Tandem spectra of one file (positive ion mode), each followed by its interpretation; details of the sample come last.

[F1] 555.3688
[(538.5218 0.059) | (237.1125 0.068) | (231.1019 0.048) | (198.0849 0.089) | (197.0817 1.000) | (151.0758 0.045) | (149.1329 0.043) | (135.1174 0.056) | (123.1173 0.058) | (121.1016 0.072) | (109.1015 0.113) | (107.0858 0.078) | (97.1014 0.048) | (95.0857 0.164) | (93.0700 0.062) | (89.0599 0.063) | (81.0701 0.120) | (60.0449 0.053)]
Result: Ion formula probably C34H51O6+. Another ion of the same compound would help confirm this. Estimated probability 0.82. Eluted at 5.8 min.
Peak formulas, by exact mass: m/z 81.0701 C6H9+; m/z 93.0700 C7H9+; m/z 95.0857 C7H11+; m/z 97.1014 C7H13+; m/z 107.0858 C8H11+; m/z 109.1015 C8H13+; m/z 121.1016 C9H13+; m/z 123.1173 C9H15+; m/z 135.1174 C10H15+; m/z 149.1329 C11H17+; m/z 151.0758 C9H11O2+; m/z 197.0817 C10H13O4+; m/z 231.1019 C14H15O3+; m/z 237.1125 C13H17O4+

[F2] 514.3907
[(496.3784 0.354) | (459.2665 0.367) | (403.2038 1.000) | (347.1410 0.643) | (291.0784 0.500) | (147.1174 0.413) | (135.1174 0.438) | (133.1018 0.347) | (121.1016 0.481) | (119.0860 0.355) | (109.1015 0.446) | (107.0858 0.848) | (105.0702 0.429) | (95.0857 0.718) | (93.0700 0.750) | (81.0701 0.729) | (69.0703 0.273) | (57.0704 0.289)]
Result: Low-mass fragments fit 147.1174 C11H15+, 135.1174 C10H15+, 133.1018 C10H13+, 121.1016 C9H13+, 119.0860 C9H11+, 109.1015 C8H13+, 107.0858 C8H11+, 105.0702 C8H9+, 95.0857 C7H11+, 93.0700 C7H9+, 81.0701 C6H9+, 69.0703 C5H9+, 57.0704 C4H9+. No confident formula. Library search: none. Eluted at 5.9 min.

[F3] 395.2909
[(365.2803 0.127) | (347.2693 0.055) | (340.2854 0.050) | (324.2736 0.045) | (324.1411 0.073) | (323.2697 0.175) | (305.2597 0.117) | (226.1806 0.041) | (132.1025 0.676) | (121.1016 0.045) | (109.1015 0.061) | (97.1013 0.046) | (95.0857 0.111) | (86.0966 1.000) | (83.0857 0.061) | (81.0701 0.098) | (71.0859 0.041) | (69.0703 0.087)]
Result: Ion formula probably C22H39N2O4+. Estimated probability 0.69. Eluted at 5.8 min.
Peak formulas, by exact mass: m/z 69.0703 C5H9+; m/z 71.0859 C5H11+; m/z 81.0701 C6H9+; m/z 83.0857 C6H11+; m/z 86.0966 C5H12N+; m/z 95.0857 C7H11+; m/z 97.1013 C7H13+; m/z 109.1015 C8H13+; m/z 121.1016 C9H13+; m/z 132.1025 C6H14NO2+; m/z 226.1806 C13H24NO2+; m/z 305.2597 C19H33N2O+; m/z 323.2697 C19H35N2O2+; m/z 340.2854 C20H38NO3+; m/z 347.2693 C21H35N2O2+; m/z 365.2803 C21H37N2O3+

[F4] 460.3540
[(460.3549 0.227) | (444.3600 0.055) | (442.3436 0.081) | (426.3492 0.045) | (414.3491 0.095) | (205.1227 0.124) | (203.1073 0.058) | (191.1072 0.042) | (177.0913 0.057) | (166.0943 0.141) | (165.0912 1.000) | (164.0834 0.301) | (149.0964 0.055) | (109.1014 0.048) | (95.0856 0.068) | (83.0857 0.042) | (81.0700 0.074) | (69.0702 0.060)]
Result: Candidate ion formulas, none certain: C27H46N3O3+ (90% of fragment height); C25H51NO4P+ (86% of fragment height). Top candidate: [M+H]+ of C27H45N3O3. Under C27H46N3O3+: fragments: 442.3436 C27H44N3O2+, 414.3491 C26H44N3O+, 205.1227 C13H17O2+, 203.1073 C13H15O2+, 191.1072 C12H15O2+, 177.0913 C11H13O2+, 165.0912 C10H13O2+, 149.0964 C10H13O+, 109.1014 C8H13+, 95.0856 C7H11+, 83.0857 C6H11+, 81.0700 C6H9+, 69.0702 C5H9+. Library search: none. Eluted at 5.8 min.

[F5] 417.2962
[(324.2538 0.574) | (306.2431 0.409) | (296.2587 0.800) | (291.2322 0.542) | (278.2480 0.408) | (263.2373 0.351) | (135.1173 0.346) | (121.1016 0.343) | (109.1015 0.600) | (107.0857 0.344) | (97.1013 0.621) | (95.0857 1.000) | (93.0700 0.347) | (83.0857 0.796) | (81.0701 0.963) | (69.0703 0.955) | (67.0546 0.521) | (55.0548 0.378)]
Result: Candidate ion formulas, none certain: C21H41N2O6+ (100% of fragment height). Top candidate: [M+H]+ of C21H40N2O6. Under C21H41N2O6+: assigned ions: 324.2538 C19H34NO3+, 306.2431 C19H32NO2+, 296.2587 C18H34NO2+, 291.2322 C19H31O2+, 278.2480 C18H32NO+, 263.2373 C18H31O+, 135.1173 C10H15+, 121.1016 C9H13+, 109.1015 C8H13+, 107.0857 C8H11+, 97.1013 C7H13+, 95.0857 C7H11+, 93.0700 C7H9+, 83.0857 C6H11+, 81.0701 C6H9+, 69.0703 C5H9+, 67.0546 C5H7+, 55.0548 C4H7+. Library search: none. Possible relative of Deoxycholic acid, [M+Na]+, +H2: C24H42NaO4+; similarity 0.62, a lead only. Eluted at 5.8 min.

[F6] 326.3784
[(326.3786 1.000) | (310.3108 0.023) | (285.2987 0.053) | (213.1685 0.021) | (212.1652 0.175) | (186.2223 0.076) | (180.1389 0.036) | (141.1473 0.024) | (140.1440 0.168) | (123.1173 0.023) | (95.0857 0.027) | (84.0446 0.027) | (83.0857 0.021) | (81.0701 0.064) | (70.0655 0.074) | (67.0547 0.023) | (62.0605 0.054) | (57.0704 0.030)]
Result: Composition C22H48N+; not identified further. A better scan would help confirm this. Eluted at 5.9 min.

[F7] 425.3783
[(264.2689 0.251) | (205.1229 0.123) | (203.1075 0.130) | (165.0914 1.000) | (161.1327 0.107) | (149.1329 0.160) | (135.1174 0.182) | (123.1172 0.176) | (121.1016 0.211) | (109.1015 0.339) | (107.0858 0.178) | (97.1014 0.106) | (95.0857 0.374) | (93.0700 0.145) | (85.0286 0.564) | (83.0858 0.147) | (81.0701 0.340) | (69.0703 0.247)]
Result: Composition C30H49O+; not identified further. A better scan would help confirm this. Estimated probability 0.96. Eluted at 5.8 min.
Peak formulas, by exact mass: m/z 69.0703 C5H9+; m/z 81.0701 C6H9+; m/z 83.0858 C6H11+; m/z 93.0700 C7H9+; m/z 95.0857 C7H11+; m/z 97.1014 C7H13+; m/z 107.0858 C8H11+; m/z 109.1015 C8H13+; m/z 121.1016 C9H13+; m/z 123.1172 C9H15+; m/z 135.1174 C10H15+; m/z 149.1329 C11H17+; m/z 161.1327 C12H17+

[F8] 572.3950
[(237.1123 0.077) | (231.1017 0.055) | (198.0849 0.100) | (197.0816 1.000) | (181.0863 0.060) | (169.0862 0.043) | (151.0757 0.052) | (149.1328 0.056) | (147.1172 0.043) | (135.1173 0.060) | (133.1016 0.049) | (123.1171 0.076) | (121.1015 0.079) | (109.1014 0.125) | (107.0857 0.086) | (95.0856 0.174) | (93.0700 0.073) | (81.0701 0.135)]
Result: Ion C34H54NO6+, likely [M+NH4]+ of C34H50O6; structure open. Estimated probability 0.85. Eluted at 5.8 min.
Peak formulas, by exact mass: m/z 81.0701 C6H9+; m/z 93.0700 C7H9+; m/z 95.0856 C7H11+; m/z 107.0857 C8H11+; m/z 109.1014 C8H13+; m/z 121.1015 C9H13+; m/z 123.1171 C9H15+; m/z 133.1016 C10H13+; m/z 135.1173 C10H15+; m/z 147.1172 C11H15+; m/z 149.1328 C11H17+; m/z 151.0757 C9H11O2+; m/z 169.0862 C9H13O3+; m/z 181.0863 C10H13O3+; m/z 197.0816 C10H13O4+; m/z 231.1017 C14H15O3+; m/z 237.1123 C13H17O4+

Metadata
Sample origin: Mus musculus
Acquired on: Q-Exactive
Sample metadata: material: feces
Data set: assorted dataset
Keywords: hypoxia atherosclerosis sleep apnea
Repository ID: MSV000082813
